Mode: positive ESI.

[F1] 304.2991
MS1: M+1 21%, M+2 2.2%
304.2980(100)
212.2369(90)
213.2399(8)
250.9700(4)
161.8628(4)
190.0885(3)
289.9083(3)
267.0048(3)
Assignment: Tentative formulas, best first: C21H38N+, score 0.18. It comes off at 282 s. Collision energy 15.

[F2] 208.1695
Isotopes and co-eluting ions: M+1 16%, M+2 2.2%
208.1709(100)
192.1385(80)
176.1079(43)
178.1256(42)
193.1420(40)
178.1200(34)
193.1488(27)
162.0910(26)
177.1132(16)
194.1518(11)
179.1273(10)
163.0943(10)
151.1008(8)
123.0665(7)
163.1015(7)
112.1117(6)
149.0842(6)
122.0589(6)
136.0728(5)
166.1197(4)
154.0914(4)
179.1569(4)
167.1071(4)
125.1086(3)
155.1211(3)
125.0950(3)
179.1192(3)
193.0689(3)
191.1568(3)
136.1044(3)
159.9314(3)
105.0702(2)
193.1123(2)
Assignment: Best ion formula, uncertain: C13H22NO+. This scan alone may not settle the call. Much of the strong signal is not assigned to this ion. It comes off at 282 s. Collision energy 15.

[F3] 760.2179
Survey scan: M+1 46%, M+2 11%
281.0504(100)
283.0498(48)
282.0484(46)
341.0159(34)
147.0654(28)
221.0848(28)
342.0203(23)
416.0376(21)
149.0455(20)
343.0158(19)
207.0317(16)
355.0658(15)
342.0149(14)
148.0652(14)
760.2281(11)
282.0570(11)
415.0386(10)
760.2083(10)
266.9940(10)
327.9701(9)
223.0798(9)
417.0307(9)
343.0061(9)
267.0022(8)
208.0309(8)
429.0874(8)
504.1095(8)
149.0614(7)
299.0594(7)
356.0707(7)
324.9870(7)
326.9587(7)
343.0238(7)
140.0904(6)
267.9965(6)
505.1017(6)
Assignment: Reads as siloxane background ion. It comes off at 290 s. Collision energy 15.

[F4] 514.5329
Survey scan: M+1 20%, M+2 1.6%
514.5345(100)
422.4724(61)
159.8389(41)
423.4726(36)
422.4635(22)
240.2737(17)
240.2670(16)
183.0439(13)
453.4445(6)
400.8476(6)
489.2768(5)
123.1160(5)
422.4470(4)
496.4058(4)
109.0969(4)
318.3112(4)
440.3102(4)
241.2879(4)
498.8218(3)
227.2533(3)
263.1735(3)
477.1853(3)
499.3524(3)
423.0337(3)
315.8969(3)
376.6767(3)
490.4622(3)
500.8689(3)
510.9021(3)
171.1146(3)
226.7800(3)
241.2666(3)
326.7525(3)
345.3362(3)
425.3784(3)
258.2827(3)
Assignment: Best ion formula, uncertain: C36H68N+. It comes off at 294 s. Collision energy 15.

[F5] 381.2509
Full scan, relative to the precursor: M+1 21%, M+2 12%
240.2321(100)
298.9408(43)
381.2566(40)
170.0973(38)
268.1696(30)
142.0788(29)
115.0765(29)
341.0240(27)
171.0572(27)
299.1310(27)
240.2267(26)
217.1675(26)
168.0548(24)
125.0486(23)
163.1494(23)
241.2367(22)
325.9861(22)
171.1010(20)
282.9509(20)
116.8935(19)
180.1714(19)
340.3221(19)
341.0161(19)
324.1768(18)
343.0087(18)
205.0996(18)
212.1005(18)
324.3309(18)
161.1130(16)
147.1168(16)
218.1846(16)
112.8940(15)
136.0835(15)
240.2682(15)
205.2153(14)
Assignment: Losses from the precursor: C2H8NO4P to 240.2321. Small ions: 147.1168 C11H15+. It comes off at 301 s. Collision energy 15.

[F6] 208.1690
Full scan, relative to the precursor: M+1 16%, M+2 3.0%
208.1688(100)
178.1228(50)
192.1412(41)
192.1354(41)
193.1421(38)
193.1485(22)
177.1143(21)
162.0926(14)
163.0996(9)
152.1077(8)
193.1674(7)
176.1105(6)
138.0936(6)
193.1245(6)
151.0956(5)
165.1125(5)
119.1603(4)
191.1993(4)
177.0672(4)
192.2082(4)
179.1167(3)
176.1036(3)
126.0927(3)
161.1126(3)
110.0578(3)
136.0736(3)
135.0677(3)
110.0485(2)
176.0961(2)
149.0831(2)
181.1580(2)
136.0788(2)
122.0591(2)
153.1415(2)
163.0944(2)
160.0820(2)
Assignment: Losses from the precursor: C4H8 to 152.1077. Small ions: 165.1125 C7H17O4+. It comes off at 314 s. Collision energy 15.

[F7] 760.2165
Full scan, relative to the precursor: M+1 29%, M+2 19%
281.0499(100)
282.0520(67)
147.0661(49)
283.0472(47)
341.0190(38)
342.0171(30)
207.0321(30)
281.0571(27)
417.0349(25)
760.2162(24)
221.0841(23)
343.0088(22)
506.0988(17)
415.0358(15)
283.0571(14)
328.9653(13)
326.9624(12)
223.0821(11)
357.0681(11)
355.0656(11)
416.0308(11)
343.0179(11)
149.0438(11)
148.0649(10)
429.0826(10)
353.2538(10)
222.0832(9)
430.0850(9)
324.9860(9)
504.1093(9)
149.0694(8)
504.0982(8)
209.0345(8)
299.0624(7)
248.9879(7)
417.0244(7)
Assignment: Reads as siloxane background ion. It comes off at 316 s. Collision energy 15.

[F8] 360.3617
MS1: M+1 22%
360.3608(100) "C25H46N+ precursor"
268.2997(48) "C18H38N+ (loss of C7H8)"
269.3029(15)
119.0858(7) "C9H11+"
133.1175(6)
259.2278(5)
310.0350(5)
241.2729(5)
312.2945(5)
184.2082(4)
162.8067(4)
110.9181(4)
282.3484(4)
348.8825(4)
202.0446(3)
256.1037(3)
252.9383(3)
314.2597(3)
351.9592(3)
266.1393(3)
147.8438(3)
279.6904(3)
192.8091(3)
254.9823(3)
136.9036(2)
233.8200(2)
102.0349(2)
211.9640(2)
343.2393(2)
269.9872(2)
222.0585(2)
228.2255(2)
237.9486(2)
238.9992(2)
279.2136(2)
336.8177(2)
Assignment: Tentatively Cetalkonium, CCCCCCCCCCCCCCCC[N+](C)(C)Cc1ccccc1 or a related isomer (C25H46N, [M]+). It comes off at 319 s. Collision energy 15.
Structure candidates for C25H46N [M]+, most likely first: Cetalkonium, CCCCCCCCCCCCCCCC[N+](C)(C)Cc1ccccc1, p=0.56 | benzyl-diethyl-tetradecylazanium, CCCCCCCCCCCCCC[N+](CC)(CC)Cc1ccccc1, p=0.03 | none of these, p=0.41

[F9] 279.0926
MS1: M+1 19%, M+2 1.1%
201.0467(100) "C12H10OP+ (loss of C6H6)"
279.0937(48) "C18H16OP+ precursor"
202.0477(15)
171.0357(13)
173.0503(12)
128.0641(7)
141.0719(5)
183.0359(5)
202.0549(3)
129.0697(3)
Assignment: [M+H]+ of C18H15OP; best candidate, uncertain: Triphenylphosphine oxide, O=P(c1ccccc1)(c1ccccc1)c1ccccc1. This scan alone may not settle the call. It comes off at 319 s. Collision energy 15.
Structure candidates for C18H15OP [M+H]+, most likely first: Triphenylphosphine oxide, O=P(c1ccccc1)(c1ccccc1)c1ccccc1, p=0.54 | none of these, p=0.46

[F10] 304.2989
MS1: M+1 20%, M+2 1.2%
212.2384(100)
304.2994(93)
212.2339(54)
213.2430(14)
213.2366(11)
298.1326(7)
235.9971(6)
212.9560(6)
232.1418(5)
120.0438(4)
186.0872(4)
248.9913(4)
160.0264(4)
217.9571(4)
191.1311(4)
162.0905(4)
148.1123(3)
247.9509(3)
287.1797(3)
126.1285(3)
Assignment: Best ion formula, uncertain: C21H38N+. It comes off at 347 s. Collision energy 15.

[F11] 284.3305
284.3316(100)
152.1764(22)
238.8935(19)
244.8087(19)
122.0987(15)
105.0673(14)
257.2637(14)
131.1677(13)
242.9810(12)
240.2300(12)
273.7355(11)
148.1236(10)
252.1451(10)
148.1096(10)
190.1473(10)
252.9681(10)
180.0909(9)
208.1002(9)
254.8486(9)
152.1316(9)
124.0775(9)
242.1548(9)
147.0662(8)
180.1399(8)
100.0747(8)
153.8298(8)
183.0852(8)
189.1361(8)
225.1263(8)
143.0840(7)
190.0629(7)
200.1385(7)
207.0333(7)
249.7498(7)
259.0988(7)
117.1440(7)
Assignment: Best ion formula, uncertain: C19H42N+. Much of the strong signal is not assigned to this ion. The spectrum may be mixed. It comes off at 359 s. Collision energy 15.

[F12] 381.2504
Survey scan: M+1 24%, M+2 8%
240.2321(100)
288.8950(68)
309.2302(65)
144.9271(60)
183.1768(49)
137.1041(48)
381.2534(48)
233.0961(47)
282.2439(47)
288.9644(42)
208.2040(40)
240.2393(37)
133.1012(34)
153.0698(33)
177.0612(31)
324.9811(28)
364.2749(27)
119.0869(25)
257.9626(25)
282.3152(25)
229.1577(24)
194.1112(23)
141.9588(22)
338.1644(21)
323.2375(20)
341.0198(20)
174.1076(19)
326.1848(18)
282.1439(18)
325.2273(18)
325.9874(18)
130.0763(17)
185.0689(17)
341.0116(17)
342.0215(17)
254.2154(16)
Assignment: Losses from the precursor: C2H8NO4P to 240.2321. Small ions: 133.1012 C10H13+. It comes off at 369 s. Collision energy 15.

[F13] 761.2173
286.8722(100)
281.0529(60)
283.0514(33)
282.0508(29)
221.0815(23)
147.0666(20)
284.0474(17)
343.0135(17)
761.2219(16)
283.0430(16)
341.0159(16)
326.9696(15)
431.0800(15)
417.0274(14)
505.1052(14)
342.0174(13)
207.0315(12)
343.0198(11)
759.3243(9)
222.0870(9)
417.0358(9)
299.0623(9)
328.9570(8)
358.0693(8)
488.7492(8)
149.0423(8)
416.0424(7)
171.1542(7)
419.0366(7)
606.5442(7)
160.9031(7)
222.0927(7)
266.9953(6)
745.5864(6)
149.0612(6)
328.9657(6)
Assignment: Reads as siloxane background ion. This scan alone may not settle the call. The spectrum may be mixed. It comes off at 370 s. Collision energy 15.

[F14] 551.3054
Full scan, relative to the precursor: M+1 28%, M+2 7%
551.3027(100) "C28H39N8O4+ precursor"
265.0884(76) "C20H11N+•"
291.0652(65) "C18H11O4+"
551.3134(52) "C28H39N8O4+ precursor"
509.2860(42) "C27H37N6O4+ (loss of CH2N2)"
247.0731(32) "C13H7N6+"
534.2781(31)
171.0447(25) "C11H7O2+"
248.0780(22) "C10H10N5O3+"
535.2873(20)
237.0890(20) "C12H9N6+"
157.1057(17)
263.0715(17)
298.3442(14)
266.0879(14) "C10H12N5O4+"
235.0781(13)
510.2885(12)
379.1679(11) "C25H21N3O+•"
404.1573(11)
534.2902(10)
292.0670(10)
509.2729(9) "C26H35N7O4+•"
421.1848(9) "C21H23N7O3+•"
191.0873(8)
219.0751(8) "C9H9N5O2+•"
144.0561(7) "C8H6N3+"
340.0013(7)
157.1122(6)
176.1045(6)
249.0782(5)
361.1456(5)
219.0833(5)
151.0404(5)
335.1745(5) "C21H23N2O2+"
361.1656(5) "C21H21N4O2+"
493.2764(5)
Assignment: Best ion formula, uncertain: C28H39N8O4+. This scan alone may not settle the call. It comes off at 372 s. Collision energy 15.
Structure candidates for C28H38N8O4 [M+H]+, most likely first: Hordatine A, NC(N)=NCCCCNC(=O)C=Cc1ccc2c(c1)C(C(=O)NCCCCN=C(N)N)C(c1ccc(O)cc1)O2, p=0.27 | none of these, p=0.73

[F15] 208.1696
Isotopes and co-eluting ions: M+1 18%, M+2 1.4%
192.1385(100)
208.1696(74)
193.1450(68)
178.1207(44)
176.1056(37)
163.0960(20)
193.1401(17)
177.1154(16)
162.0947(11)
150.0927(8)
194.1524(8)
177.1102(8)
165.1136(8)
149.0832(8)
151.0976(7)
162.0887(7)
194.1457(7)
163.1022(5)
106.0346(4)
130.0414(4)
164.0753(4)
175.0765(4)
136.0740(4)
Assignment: Best ion formula, uncertain: C13H22NO+. This scan alone may not settle the call. It comes off at 380 s. Collision energy 15.

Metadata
Mass spectrometer: Waters SYNAPT G2-S
